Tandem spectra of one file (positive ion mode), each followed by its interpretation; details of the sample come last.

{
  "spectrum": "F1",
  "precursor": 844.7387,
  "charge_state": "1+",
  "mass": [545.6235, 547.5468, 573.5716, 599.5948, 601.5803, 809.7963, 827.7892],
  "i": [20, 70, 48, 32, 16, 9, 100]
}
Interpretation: Ion formula probably C53H98NO6+. Retention time: 26.7 min.

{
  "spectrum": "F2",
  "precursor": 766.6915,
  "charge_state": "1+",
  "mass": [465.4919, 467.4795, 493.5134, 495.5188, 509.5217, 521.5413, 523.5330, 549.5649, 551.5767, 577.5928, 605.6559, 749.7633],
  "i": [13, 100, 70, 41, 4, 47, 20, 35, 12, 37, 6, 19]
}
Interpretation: The ion is C47H92NO6+. A better scan would help confirm this. Retention time: 26.7 min.

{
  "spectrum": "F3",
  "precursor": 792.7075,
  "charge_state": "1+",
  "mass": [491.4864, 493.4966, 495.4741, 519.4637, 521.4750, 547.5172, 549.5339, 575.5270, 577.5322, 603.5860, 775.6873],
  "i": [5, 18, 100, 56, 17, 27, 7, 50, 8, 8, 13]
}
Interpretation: Main product ions: 575.5270 C34H71O6+, 519.4637 C30H63O6+, 493.4966 C33H65O2+. Ion formula probably C49H94NO6+. Retention time: 26.8 min.

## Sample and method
MS platform: LTQ Velos ETD
Sample metadata: run type: pooled QC; method: LC-MS/MS lipidomics positive mode
Project: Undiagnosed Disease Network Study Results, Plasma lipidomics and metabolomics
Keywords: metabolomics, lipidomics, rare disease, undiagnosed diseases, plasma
